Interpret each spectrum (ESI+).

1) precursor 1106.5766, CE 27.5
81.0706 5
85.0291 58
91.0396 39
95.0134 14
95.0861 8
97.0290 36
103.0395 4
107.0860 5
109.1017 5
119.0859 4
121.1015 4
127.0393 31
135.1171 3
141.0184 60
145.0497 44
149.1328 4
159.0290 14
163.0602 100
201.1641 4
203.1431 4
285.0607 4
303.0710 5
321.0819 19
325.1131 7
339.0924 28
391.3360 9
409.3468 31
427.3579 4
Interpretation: [M+NH4]+ of C53H84O23; a weak lead is Stipuleanoside r2, CC1(C)CCC2(C(=O)OC3OC(CO)C(O)C(O)C3O)CCC3(C)C(=CCC4C5(C)CCC(OC6OC(C(=O)O)C(OC7OC(CO)C(O)C7O)C(OC7OC(CO)C(O)C(O)C7O)C6O)C(C)(C)C5CCC43C)C2C1 or something close to it.
Assigned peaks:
m/z 81.0706 C6H9+
m/z 85.0291 C4H5O2+
m/z 91.0396 C3H7O3+
m/z 95.0134 C5H3O2+
m/z 95.0861 C7H11+
m/z 97.0290 C5H5O2+
m/z 107.0860 C8H11+
m/z 109.1017 C8H13+
m/z 119.0859 C9H11+
m/z 127.0393 C6H7O3+
m/z 141.0184 C6H5O4+
m/z 145.0497 C6H9O4+
m/z 149.1328 C11H17+
m/z 159.0290 C6H7O5+
m/z 163.0602 C6H11O5+
m/z 285.0607 C12H13O8+
m/z 303.0710 C12H15O9+
m/z 321.0819 C12H17O10+
m/z 325.1131 C12H21O10+
m/z 339.0924 C12H19O11+
m/z 391.3360 C29H43+
m/z 409.3468 C29H45O+
m/z 427.3579 C29H47O2+
Ranked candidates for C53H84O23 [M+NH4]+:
Pseudo-ginsenoside-RI3, CC1(C)CCC2(C(=O)OC3OCC(O)C(O)C3O)CCC3(C)C(=CCC4C5(C)CCC(OC6OC(COC7OC(C(=O)O)C(O)C(O)C7OC7OC(CO)C(O)C(O)C7O)C(O)C(O)C6O)C(C)(C)C5CCC43C)C2C1 (0.07)
Stipuleanoside r2, CC1(C)CCC2(C(=O)OC3OC(CO)C(O)C(O)C3O)CCC3(C)C(=CCC4C5(C)CCC(OC6OC(C(=O)O)C(OC7OC(CO)C(O)C7O)C(OC7OC(CO)C(O)C(O)C7O)C6O)C(C)(C)C5CCC43C)C2C1 (0.03)
something else (0.90)

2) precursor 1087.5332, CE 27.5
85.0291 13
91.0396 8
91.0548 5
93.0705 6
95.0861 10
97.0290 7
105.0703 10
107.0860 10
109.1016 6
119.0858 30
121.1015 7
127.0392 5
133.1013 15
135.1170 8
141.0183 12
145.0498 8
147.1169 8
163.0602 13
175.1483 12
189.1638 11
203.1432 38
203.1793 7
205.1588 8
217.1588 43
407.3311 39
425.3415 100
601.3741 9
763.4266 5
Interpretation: [M+H]+ of C53H82O23; a weak lead is CC1(C)CCC2=C(C1)C1=CCC3C4(C)CCC(OC5OC(C(=O)O)C(O)C(OC6OC(CO)C(O)C(O)C6OC6OC(CO)C(O)C(O)C6O)C5OC5OC(CO)C(O)C(O)C5O)C(C)(C)C4CCC3(C)C1(C)CC2=O or something close to it.
Assigned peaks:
m/z 85.0291 C4H5O2+
m/z 91.0396 C3H7O3+
m/z 91.0548 C7H7+
m/z 93.0705 C7H9+
m/z 95.0861 C7H11+
m/z 97.0290 C5H5O2+
m/z 105.0703 C8H9+
m/z 107.0860 C8H11+
m/z 109.1016 C8H13+
m/z 119.0858 C9H11+
m/z 121.1015 C9H13+
m/z 127.0392 C6H7O3+
m/z 133.1013 C10H13+
m/z 135.1170 C10H15+
m/z 141.0183 C6H5O4+
m/z 145.0498 C6H9O4+
m/z 147.1169 C11H15+
m/z 163.0602 C6H11O5+
m/z 175.1483 C13H19+
m/z 189.1638 C14H21+
m/z 203.1432 C14H19O+
m/z 203.1793 C15H23+
m/z 205.1588 C14H21O+
m/z 217.1588 C15H21O+
m/z 407.3311 C29H43O+
m/z 425.3415 C29H45O2+
m/z 601.3741 C35H53O8+
m/z 763.4266 C41H63O13+
Ranked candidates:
CC1(C)CCC2=C(C1)C1=CCC3C4(C)CCC(OC5OC(C(=O)O)C(O)C(OC6OC(CO)C(O)C(O)C6OC6OC(CO)C(O)C(O)C6O)C5OC5OC(CO)C(O)C(O)C5O)C(C)(C)C4CCC3(C)C1(C)CC2=O as [M+H]+ (0.20)
Camellidin II, CC1(C)CCC2C(=O)CC3(C)C(=CCC4C5(C)CCC(OC6OC(C(=O)O)C(O)C(OC7OC(CO)C(O)C(O)C7OC7OC(CO)C(O)C(O)C7O)C6OC6OC(CO)C(O)C(O)C6O)C(C)(C)C5CCC43C)C2(O)C1 as [M+H-H2O]+ (0.07)
Camellioside a, CC1(C)CCC2(O)C(=O)CC3(C)C(=CCC4C5(C)CCC(OC6OC(C(=O)O)C(O)C(OC7OC(CO)C(O)C(O)C7OC7OC(CO)C(O)C(O)C7O)C6OC6OC(CO)C(O)C(O)C6O)C(C)(C)C5CCC43C)C2C1 as [M+H-H2O]+ (0.03)
something else (0.70)

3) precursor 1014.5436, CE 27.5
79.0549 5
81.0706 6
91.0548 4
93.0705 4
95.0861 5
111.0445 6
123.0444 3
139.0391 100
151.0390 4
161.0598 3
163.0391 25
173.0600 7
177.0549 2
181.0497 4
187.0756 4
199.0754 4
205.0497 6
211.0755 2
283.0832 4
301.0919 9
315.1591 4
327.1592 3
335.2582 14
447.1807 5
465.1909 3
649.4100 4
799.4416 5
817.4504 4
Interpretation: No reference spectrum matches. No formula scored well. Small ions: 139.0391 C7H7O3+, 111.0445 C6H7O2+, 81.0706 C6H9+.

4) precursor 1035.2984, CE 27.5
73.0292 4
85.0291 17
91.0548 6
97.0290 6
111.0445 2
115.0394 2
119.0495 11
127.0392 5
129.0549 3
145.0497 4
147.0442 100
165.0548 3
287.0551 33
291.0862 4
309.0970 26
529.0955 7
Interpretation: [M+H]+ of C47H54O26; a weak lead is CC1OC(OCC2OC(Oc3c(-c4ccc(O)cc4)oc4cc(O)cc(O)c4c3=O)C(OC(=O)C=Cc3ccc(O)cc3)C(OC3OCC(O)C(O)C3O)C2O)C(O)C(OC2OC(CO)C(O)C(O)C2O)C1O or something close to it.
Assigned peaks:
m/z 73.0292 C3H5O2+
m/z 85.0291 C4H5O2+
m/z 91.0548 C7H7+
m/z 97.0290 C5H5O2+
m/z 119.0495 C8H7O+
m/z 127.0392 C6H7O3+
m/z 145.0497 C6H9O4+
m/z 147.0442 C9H7O2+
m/z 287.0551 C15H11O6+
m/z 291.0862 C15H15O6+
m/z 309.0970 C15H17O7+
Ranked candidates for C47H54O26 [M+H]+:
CC1OC(OCC2OC(Oc3c(-c4ccc(O)cc4)oc4cc(O)cc(O)c4c3=O)C(OC(=O)C=Cc3ccc(O)cc3)C(OC3OCC(O)C(O)C3O)C2O)C(O)C(OC2OC(CO)C(O)C(O)C2O)C1O (0.40)
CC1OC(OCC2OC(Oc3c(-c4ccc(O)cc4)oc4cc(O)cc(O)c4c3=O)C(OC(=O)C=Cc3ccc(O)cc3)C(OC3OC(CO)C(O)C(O)C3O)C2O)C(O)C(OC2OCC(O)C(O)C2O)C1O (in silico) (0.04)
something else (0.56)

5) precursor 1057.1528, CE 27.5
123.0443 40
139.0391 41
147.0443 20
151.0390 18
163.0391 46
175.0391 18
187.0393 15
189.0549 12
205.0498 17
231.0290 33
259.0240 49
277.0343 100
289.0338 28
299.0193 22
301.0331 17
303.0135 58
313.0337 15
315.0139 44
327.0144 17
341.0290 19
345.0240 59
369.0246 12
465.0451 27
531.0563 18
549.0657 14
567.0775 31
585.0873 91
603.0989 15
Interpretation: [M+H]+ of C49H36O27; a weak lead is O=C1OCC(O)C(C2OC(=O)c3cc(O)c(O)c(O)c3-c3c(O)c(O)c(O)c4c3C(=O)OC2C4c2c(O)cc(O)c3c2OC(c2ccc(O)c(O)c2)C(O)C3)OC(=O)c2cc(O)c(O)c(O)c2-c2c1cc(O)c(O)c2O or something close to it.
Assigned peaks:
m/z 123.0443 C7H7O2+
m/z 139.0391 C7H7O3+
m/z 147.0443 C9H7O2+
m/z 151.0390 C8H7O3+
m/z 163.0391 C9H7O3+
m/z 175.0391 C10H7O3+
m/z 187.0393 C11H7O3+
m/z 189.0549 C11H9O3+
m/z 205.0498 C11H9O4+
m/z 231.0290 C12H7O5+
m/z 259.0240 C13H7O6+
m/z 277.0343 C13H9O7+
m/z 289.0338 C14H9O7+
m/z 313.0337 C16H9O7+
m/z 341.0290 C17H9O8+
m/z 345.0240 C16H9O9+
m/z 465.0451 C23H13O11+
m/z 585.0873 C27H21O15+
m/z 603.0989 C27H23O16+
Ranked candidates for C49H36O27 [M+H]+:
O=C1OCC(O)C(C2OC(=O)c3cc(O)c(O)c(O)c3-c3c(O)c(O)c(O)c4c3C(=O)OC2C4c2c(O)cc(O)c3c2OC(c2ccc(O)c(O)c2)C(O)C3)OC(=O)c2cc(O)c(O)c(O)c2-c2c1cc(O)c(O)c2O (0.23)
O=C1OCC(O)C(C2OC(=O)c3cc(O)c(O)c(O)c3-c3c(O)c(O)c(O)c4c3C(=O)OC2C4c2c(O)cc3c(c2O)CC(O)C(c2ccc(O)c(O)c2)O3)OC(=O)c2cc(O)c(O)c(O)c2-c2c1cc(O)c(O)c2O (0.06)
something else (0.71)

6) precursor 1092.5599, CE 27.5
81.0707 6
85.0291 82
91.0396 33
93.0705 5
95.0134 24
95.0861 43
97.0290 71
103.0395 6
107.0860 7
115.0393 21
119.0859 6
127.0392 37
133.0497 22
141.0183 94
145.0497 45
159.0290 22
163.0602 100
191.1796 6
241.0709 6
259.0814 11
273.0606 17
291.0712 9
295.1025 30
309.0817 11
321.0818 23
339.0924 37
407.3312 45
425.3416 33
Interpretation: [M+NH4]+ of C52H82O23; a weak lead is CC1(C)CCC2(O)C(=O)CC3(C)C(=CCC4C5(C)CCC(OC6OC(C(=O)O)C(O)C(OC7OC(CO)C(O)C(O)C7OC7OCC(O)C(O)C7O)C6OC6OC(CO)C(O)C(O)C6O)C(C)(C)C5CCC43C)C2C1 or something close to it.
Assigned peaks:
m/z 81.0707 C6H9+
m/z 85.0291 C4H5O2+
m/z 91.0396 C3H7O3+
m/z 93.0705 C7H9+
m/z 95.0134 C5H3O2+
m/z 95.0861 C7H11+
m/z 97.0290 C5H5O2+
m/z 103.0395 C4H7O3+
m/z 107.0860 C8H11+
m/z 115.0393 C5H7O3+
m/z 119.0859 C9H11+
m/z 127.0392 C6H7O3+
m/z 133.0497 C5H9O4+
m/z 141.0183 C6H5O4+
m/z 145.0497 C6H9O4+
m/z 159.0290 C6H7O5+
m/z 163.0602 C6H11O5+
m/z 191.1796 C14H23+
m/z 241.0709 C11H13O6+
m/z 259.0814 C11H15O7+
m/z 273.0606 C11H13O8+
m/z 291.0712 C11H15O9+
m/z 295.1025 C11H19O9+
m/z 309.0817 C11H17O10+
m/z 321.0818 C12H17O10+
m/z 339.0924 C12H19O11+
m/z 407.3312 C29H43O+
m/z 425.3416 C29H45O2+
Ranked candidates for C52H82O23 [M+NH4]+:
CC1(C)CCC2(O)C(=O)CC3(C)C(=CCC4C5(C)CCC(OC6OC(C(=O)O)C(O)C(OC7OC(CO)C(O)C(O)C7OC7OCC(O)C(O)C7O)C6OC6OC(CO)C(O)C(O)C6O)C(C)(C)C5CCC43C)C2C1 (0.21)
CC1(C)CCC2(O)C(=O)CC3(C)C(=CCC4C5(C)CCC(OC6OC(C(=O)O)C(O)C(OC7OC(CO)C(O)C(O)C7O)C6OC6OCC(O)C(O)C6OC6OC(CO)C(O)C(O)C6O)C(C)(C)C5CCC43C)C2C1 (0.04)
something else (0.75)

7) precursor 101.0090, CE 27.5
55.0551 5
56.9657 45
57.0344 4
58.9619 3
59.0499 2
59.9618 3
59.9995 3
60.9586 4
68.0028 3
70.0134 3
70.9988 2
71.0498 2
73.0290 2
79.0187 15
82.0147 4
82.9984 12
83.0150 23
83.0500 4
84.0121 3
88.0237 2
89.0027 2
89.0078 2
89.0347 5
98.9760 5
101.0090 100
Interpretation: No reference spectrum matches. No formula scored well. Mass differences fit H2O to 82.9984.

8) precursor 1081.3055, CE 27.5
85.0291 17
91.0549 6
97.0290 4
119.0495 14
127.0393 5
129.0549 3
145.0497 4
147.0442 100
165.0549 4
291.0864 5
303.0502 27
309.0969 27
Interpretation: [M+H]+ of C48H56O28; a weak lead is CC1OC(OCC2OC(Oc3c(-c4ccc(O)c(O)c4)oc4cc(O)cc(O)c4c3=O)C(OC(=O)C=Cc3ccc(O)cc3)C(OC3OC(CO)C(O)C(O)C3O)C2O)C(O)C(OC2OC(CO)C(O)C(O)C2O)C1O or something close to it. Likely class: Flavonoids.
Assigned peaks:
m/z 85.0291 C4H5O2+
m/z 91.0549 C7H7+
m/z 97.0290 C5H5O2+
m/z 119.0495 C8H7O+
m/z 127.0393 C6H7O3+
m/z 145.0497 C6H9O4+
m/z 147.0442 C9H7O2+
m/z 165.0549 C9H9O3+
m/z 291.0864 C15H15O6+
m/z 303.0502 C15H11O7+
m/z 309.0969 C15H17O7+
Ranked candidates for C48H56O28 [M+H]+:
CC1OC(OCC2OC(Oc3c(-c4ccc(O)c(O)c4)oc4cc(O)cc(O)c4c3=O)C(OC(=O)C=Cc3ccc(O)cc3)C(OC3OC(CO)C(O)C(O)C3O)C2O)C(O)C(OC2OC(CO)C(O)C(O)C2O)C1O (0.10)
something else (0.90)

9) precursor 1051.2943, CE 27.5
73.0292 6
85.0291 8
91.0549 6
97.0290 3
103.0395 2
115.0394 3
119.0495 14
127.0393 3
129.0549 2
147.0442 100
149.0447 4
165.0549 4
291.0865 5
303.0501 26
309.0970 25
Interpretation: Ion C47H55O27+, likely [M+H]+ of C47H54O27; structure open. Likely class: Flavonoids.
Assigned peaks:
m/z 73.0292 C3H5O2+
m/z 85.0291 C4H5O2+
m/z 91.0549 C7H7+
m/z 119.0495 C8H7O+
m/z 147.0442 C9H7O2+
m/z 165.0549 C9H9O3+
m/z 291.0865 C15H15O6+
m/z 303.0501 C15H11O7+
m/z 309.0970 C15H17O7+
Ranked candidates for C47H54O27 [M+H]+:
Camelliquercetiside A, CC1OC(OCC2OC(Oc3c(-c4ccc(O)c(O)c4)oc4cc(O)cc(O)c4c3=O)C(OC(=O)C=Cc3ccc(O)cc3)C(OC3OCC(O)C(O)C3O)C2O)C(O)C(OC2OC(CO)C(O)C(O)C2O)C1O (0.11)
something else (0.89)

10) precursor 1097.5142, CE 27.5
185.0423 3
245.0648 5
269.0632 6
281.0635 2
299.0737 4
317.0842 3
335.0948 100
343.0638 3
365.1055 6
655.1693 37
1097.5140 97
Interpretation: [M+Na]+ of C52H82O23; a weak lead is CC1(C)CCC2(O)C(=O)CC3(C)C(=CCC4C5(C)CCC(OC6OC(C(=O)O)C(O)C(OC7OC(CO)C(O)C(O)C7OC7OCC(O)C(O)C7O)C6OC6OC(CO)C(O)C(O)C6O)C(C)(C)C5CCC43C)C2C1 or something close to it.
Assigned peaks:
m/z 269.0632 C10H14NaO7+
m/z 299.0737 C11H16NaO8+
m/z 335.0948 C11H20NaO10+
m/z 365.1055 C12H22NaO11+
m/z 655.1693 C23H36NaO20+
m/z 1097.5140 C52H82NaO23+ precursor

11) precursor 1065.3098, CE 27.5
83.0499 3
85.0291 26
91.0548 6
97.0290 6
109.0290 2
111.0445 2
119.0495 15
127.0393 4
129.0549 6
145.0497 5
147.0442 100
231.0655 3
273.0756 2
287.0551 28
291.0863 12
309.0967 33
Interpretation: [M+H]+ of C48H56O27; a weak lead is CC1OC(OCC2OC(Oc3c(-c4ccc(O)cc4)oc4cc(OC5OC(CO)C(O)C(OC(=O)C=Cc6ccc(O)cc6)C5O)cc(O)c4c3=O)C(O)C(O)C2OC2OC(CO)C(O)C(O)C2O)C(O)C(O)C1O or something close to it.
Assigned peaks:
m/z 85.0291 C4H5O2+
m/z 91.0548 C7H7+
m/z 97.0290 C5H5O2+
m/z 119.0495 C8H7O+
m/z 129.0549 C6H9O3+
m/z 145.0497 C6H9O4+
m/z 147.0442 C9H7O2+
m/z 287.0551 C15H11O6+
m/z 291.0863 C15H15O6+
m/z 309.0967 C15H17O7+

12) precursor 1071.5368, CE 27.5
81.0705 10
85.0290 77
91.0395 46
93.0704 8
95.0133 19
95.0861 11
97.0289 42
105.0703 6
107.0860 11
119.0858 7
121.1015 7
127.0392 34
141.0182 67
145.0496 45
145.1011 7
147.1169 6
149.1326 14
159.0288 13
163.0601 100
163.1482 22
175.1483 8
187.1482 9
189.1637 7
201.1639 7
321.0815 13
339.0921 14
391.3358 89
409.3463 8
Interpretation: Best ion formula, uncertain: C53H83O22+. Likely class: Prenol lipids.
Assigned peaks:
m/z 81.0705 C6H9+
m/z 85.0290 C4H5O2+
m/z 91.0395 C3H7O3+
m/z 93.0704 C7H9+
m/z 95.0133 C5H3O2+
m/z 95.0861 C7H11+
m/z 97.0289 C5H5O2+
m/z 105.0703 C8H9+
m/z 107.0860 C8H11+
m/z 119.0858 C9H11+
m/z 121.1015 C9H13+
m/z 127.0392 C6H7O3+
m/z 141.0182 C6H5O4+
m/z 145.0496 C6H9O4+
m/z 145.1011 C11H13+
m/z 147.1169 C11H15+
m/z 149.1326 C11H17+
m/z 159.0288 C6H7O5+
m/z 163.0601 C6H11O5+
m/z 163.1482 C12H19+
m/z 175.1483 C13H19+
m/z 187.1482 C14H19+
m/z 189.1637 C14H21+
m/z 201.1639 C15H21+
m/z 321.0815 C12H17O10+
m/z 339.0921 C12H19O11+
m/z 391.3358 C29H43+
m/z 409.3463 C29H45O+

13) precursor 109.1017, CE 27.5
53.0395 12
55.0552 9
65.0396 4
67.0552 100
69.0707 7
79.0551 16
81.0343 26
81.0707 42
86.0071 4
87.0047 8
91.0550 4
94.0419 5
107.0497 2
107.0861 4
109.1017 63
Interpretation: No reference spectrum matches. No formula scored well. Mass differences fit C2H4 to 81.0707, C3H6 to 67.0552, C4H8 to 53.0395. Small ions: 81.0707 C6H9+.

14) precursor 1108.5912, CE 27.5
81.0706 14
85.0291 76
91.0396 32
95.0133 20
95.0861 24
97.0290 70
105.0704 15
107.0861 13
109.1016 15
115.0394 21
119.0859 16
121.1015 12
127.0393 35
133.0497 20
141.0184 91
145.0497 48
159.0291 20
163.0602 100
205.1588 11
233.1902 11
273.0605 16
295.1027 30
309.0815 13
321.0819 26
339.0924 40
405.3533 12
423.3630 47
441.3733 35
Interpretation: [M+NH4]+ of C53H86O23; a weak lead is CC1(C)CCC2(CO)C(O)CC3(C)C(=CCC4C5(C)CCC(OC6OC(C(=O)O)C(O)C(OC7OCC(O)C(O)C7OC7OC(CO)C(O)C(O)C7O)C6OC6OC(CO)C(O)C(O)C6O)C(C)(C)C5CCC43C)C2C1 or something close to it.
Assigned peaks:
m/z 81.0706 C6H9+
m/z 85.0291 C4H5O2+
m/z 91.0396 C3H7O3+
m/z 95.0133 C5H3O2+
m/z 95.0861 C7H11+
m/z 97.0290 C5H5O2+
m/z 105.0704 C8H9+
m/z 107.0861 C8H11+
m/z 109.1016 C8H13+
m/z 115.0394 C5H7O3+
m/z 119.0859 C9H11+
m/z 121.1015 C9H13+
m/z 127.0393 C6H7O3+
m/z 133.0497 C5H9O4+
m/z 141.0184 C6H5O4+
m/z 145.0497 C6H9O4+
m/z 159.0291 C6H7O5+
m/z 163.0602 C6H11O5+
m/z 205.1588 C14H21O+
m/z 233.1902 C16H25O+
m/z 273.0605 C11H13O8+
m/z 295.1027 C11H19O9+
m/z 309.0815 C11H17O10+
m/z 321.0819 C12H17O10+
m/z 339.0924 C12H19O11+
m/z 405.3533 C30H45+
m/z 423.3630 C30H47O+
m/z 441.3733 C30H49O2+

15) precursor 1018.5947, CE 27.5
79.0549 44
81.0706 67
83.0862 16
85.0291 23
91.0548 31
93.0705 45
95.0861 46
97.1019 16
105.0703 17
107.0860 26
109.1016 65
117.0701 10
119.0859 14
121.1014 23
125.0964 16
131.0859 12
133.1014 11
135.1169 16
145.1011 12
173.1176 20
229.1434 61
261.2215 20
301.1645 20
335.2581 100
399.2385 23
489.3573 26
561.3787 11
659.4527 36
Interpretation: Best ion formula, uncertain: C51H88NO19+.
Assigned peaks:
m/z 79.0549 C6H7+
m/z 81.0706 C6H9+
m/z 83.0862 C6H11+
m/z 85.0291 C4H5O2+
m/z 91.0548 C7H7+
m/z 93.0705 C7H9+
m/z 95.0861 C7H11+
m/z 97.1019 C7H13+
m/z 105.0703 C8H9+
m/z 107.0860 C8H11+
m/z 109.1016 C8H13+
m/z 117.0701 C9H9+
m/z 119.0859 C9H11+
m/z 121.1014 C9H13+
m/z 125.0964 C8H13O+
m/z 131.0859 C10H11+
m/z 133.1014 C10H13+
m/z 135.1169 C10H15+
m/z 145.1011 C11H13+
m/z 173.1176 C9H17O3+
m/z 229.1434 C12H21O4+
m/z 261.2215 C18H29O+
m/z 301.1645 C15H25O6+
m/z 335.2581 C21H35O3+
m/z 399.2385 C21H35O7+
m/z 489.3573 C30H49O5+
m/z 561.3787 C33H53O7+
m/z 659.4527 C39H63O8+

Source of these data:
Study organism: Camellia sinensis
Instrument: Q Exactive
Study: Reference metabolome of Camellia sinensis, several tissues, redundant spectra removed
